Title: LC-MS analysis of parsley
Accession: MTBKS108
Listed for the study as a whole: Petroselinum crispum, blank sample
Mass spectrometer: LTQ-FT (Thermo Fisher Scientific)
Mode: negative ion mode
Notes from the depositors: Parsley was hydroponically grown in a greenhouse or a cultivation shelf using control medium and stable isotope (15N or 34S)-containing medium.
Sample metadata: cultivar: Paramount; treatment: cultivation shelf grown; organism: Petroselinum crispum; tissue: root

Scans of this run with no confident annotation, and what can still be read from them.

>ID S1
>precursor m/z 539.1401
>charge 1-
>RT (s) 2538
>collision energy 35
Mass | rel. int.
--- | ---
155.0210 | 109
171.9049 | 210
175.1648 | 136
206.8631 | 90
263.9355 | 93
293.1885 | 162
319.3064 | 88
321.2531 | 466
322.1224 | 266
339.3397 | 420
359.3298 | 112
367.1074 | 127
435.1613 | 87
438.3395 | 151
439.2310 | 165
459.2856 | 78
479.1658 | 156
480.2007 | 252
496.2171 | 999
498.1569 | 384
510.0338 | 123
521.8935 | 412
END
Ion formula probably C24H27O14-. Much of the strong signal is not assigned to this ion.

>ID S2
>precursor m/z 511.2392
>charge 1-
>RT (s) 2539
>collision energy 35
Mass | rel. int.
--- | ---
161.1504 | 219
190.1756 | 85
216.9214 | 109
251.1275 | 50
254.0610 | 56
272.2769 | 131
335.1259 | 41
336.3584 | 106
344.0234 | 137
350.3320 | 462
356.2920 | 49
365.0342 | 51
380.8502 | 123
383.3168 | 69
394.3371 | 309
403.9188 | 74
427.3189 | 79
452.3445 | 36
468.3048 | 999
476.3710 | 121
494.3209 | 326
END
Composition C22H39O13-; not identified further. A better scan would help confirm this. Much of the strong signal is not assigned to this ion.

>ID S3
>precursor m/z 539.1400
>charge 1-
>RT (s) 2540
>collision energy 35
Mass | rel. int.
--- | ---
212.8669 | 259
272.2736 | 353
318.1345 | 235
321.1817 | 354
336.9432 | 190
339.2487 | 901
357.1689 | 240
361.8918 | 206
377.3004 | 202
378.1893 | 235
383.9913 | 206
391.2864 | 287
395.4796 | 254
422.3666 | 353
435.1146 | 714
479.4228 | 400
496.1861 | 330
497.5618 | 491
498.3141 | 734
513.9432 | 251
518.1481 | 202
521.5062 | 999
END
Ion formula probably C24H27O14-. Much of the strong signal is not assigned to this ion.

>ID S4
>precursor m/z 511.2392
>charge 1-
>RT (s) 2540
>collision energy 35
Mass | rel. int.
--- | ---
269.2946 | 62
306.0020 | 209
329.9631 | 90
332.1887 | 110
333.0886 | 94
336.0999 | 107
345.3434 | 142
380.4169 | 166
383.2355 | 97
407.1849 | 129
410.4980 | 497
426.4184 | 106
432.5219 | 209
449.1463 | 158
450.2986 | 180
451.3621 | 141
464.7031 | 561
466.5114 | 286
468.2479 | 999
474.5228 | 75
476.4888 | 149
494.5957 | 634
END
Composition C22H39O13-; not identified further. A better scan would help confirm this. Much of the strong signal is not assigned to this ion.

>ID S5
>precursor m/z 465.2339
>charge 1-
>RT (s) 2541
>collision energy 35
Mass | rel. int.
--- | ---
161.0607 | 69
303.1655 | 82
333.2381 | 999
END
Composition C21H37O11-; not identified further. This ion alone may not settle the call. Much of the strong signal is not assigned to this ion.

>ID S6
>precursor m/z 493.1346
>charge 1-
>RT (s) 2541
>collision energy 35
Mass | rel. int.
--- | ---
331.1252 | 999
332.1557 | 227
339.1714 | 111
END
Ion formula probably C23H25O12-. This ion alone may not settle the call.

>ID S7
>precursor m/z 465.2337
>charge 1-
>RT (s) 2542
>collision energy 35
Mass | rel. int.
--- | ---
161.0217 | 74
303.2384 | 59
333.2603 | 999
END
Ion formula probably C21H37O11-. This ion alone may not settle the call. Much of the strong signal is not assigned to this ion.

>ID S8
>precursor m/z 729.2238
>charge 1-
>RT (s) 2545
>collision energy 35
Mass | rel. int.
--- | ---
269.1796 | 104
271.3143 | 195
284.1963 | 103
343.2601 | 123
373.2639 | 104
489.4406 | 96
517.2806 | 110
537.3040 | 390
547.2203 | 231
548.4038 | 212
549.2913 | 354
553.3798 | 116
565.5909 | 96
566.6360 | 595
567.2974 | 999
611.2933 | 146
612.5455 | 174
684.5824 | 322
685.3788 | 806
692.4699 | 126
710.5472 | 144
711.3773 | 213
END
Ion formula probably C32H41O19-. A better scan would help confirm this. Much of the strong signal is not assigned to this ion.

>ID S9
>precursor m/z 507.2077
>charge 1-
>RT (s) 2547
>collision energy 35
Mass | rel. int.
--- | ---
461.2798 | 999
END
Ion formula probably C22H35O13-. A better scan would help confirm this. Much of the strong signal is not assigned to this ion.

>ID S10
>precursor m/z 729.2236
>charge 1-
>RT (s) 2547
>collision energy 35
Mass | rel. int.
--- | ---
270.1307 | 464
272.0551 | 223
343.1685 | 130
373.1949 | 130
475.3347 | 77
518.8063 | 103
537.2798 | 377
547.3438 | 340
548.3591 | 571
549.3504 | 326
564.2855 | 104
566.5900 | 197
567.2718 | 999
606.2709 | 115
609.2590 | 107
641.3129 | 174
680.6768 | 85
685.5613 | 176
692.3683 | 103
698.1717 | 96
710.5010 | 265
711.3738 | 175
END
Ion formula probably C32H41O19-. A better scan would help confirm this. Much of the strong signal is not assigned to this ion.

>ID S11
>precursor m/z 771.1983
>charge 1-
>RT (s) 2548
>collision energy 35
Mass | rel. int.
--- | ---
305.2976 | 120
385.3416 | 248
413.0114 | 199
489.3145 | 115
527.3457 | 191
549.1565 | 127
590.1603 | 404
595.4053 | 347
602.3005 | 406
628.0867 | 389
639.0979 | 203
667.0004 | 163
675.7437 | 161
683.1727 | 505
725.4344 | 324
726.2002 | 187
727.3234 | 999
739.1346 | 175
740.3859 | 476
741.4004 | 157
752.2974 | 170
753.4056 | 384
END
Ion formula probably C33H39O21-. Much of the strong signal is not assigned to this ion.

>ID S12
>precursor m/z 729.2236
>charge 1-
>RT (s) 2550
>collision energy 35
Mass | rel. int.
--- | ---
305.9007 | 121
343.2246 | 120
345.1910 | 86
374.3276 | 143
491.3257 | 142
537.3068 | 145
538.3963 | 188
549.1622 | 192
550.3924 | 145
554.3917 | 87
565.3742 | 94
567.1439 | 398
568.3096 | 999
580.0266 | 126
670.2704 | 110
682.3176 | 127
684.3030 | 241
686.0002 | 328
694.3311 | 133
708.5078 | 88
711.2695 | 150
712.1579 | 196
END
Ion formula probably C32H41O19-. A better scan would help confirm this. Much of the strong signal is not assigned to this ion.

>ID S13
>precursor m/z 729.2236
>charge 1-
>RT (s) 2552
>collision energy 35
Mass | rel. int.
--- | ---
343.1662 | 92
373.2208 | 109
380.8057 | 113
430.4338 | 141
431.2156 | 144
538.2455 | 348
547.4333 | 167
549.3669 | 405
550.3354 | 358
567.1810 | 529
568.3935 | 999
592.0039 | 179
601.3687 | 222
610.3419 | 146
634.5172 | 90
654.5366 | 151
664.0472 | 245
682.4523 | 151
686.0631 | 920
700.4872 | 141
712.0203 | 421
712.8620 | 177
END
Ion formula probably C32H41O19-. Much of the strong signal is not assigned to this ion.

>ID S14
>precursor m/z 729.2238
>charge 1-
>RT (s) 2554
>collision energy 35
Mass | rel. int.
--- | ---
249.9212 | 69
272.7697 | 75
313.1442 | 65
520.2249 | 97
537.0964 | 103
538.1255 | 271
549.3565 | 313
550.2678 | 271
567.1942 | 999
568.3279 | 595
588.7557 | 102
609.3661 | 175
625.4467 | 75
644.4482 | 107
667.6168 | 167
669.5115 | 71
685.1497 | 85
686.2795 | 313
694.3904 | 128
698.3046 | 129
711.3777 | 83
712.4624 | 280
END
Ion formula probably C32H41O19-. Much of the strong signal is not assigned to this ion.

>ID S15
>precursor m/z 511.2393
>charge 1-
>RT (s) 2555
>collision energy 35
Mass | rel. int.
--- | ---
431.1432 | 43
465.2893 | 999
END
Ion formula probably C22H39O13-. A better scan would help confirm this. Much of the strong signal is not assigned to this ion.

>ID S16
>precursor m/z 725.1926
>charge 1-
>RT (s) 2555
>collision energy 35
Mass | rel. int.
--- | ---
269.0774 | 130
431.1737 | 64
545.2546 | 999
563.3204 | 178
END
Ion formula probably C32H37O19-. This ion alone may not settle the call. Much of the strong signal is not assigned to this ion.

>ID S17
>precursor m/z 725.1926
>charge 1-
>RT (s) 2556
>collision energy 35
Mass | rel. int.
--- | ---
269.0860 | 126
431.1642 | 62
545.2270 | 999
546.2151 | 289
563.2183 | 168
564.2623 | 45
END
Ion formula probably C32H37O19-. This ion alone may not settle the call. Much of the strong signal is not assigned to this ion.

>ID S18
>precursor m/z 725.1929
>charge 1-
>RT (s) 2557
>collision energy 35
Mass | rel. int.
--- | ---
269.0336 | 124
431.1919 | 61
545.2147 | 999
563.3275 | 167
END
Ion formula probably C32H37O19-. This ion alone may not settle the call. Much of the strong signal is not assigned to this ion.

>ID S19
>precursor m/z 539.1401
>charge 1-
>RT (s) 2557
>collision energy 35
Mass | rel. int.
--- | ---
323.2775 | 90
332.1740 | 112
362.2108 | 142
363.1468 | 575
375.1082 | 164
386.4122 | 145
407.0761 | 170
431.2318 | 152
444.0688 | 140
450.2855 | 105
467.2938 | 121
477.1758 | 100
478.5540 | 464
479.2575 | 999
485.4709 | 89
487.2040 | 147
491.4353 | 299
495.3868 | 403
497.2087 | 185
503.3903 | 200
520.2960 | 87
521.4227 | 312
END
Ion formula probably C24H27O14-. Much of the strong signal is not assigned to this ion.

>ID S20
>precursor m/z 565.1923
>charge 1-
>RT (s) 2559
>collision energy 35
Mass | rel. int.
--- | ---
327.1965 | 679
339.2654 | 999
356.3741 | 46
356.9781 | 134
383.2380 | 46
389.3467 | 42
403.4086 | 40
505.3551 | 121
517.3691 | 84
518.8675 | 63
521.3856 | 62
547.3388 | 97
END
Ion formula probably C27H33O13-. Much of the strong signal is not assigned to this ion.

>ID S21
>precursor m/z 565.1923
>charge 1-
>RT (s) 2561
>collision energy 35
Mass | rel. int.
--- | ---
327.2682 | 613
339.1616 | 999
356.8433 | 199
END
Ion formula probably C27H33O13-. Confidence 0.71.
Assigned peaks: m/z 339.1616 C21H23O4-

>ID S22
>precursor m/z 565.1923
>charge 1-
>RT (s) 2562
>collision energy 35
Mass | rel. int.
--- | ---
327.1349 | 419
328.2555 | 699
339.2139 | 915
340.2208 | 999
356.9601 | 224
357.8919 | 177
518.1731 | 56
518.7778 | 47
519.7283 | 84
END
Ion formula probably C27H33O13-. A better scan would help confirm this.
